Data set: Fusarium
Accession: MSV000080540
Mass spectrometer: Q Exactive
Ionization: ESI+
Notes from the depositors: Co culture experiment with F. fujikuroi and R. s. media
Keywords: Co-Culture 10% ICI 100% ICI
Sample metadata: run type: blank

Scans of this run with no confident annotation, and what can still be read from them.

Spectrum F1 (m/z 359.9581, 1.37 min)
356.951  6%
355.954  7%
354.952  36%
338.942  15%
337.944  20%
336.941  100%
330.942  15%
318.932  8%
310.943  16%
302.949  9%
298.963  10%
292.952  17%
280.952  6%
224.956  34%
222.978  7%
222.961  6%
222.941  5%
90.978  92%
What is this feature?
Likely inorganic or metal-containing ion.

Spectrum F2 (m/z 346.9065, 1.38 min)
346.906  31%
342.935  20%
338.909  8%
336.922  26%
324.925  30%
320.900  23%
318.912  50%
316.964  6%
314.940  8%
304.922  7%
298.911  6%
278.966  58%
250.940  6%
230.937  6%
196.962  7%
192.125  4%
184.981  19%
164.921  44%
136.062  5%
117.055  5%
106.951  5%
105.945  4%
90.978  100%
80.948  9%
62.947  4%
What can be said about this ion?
Likely inorganic or metal-containing ion.

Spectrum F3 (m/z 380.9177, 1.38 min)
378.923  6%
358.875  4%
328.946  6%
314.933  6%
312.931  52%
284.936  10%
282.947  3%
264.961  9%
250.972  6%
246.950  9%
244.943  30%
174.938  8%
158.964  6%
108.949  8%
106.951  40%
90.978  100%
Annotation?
Likely inorganic or metal-containing ion.
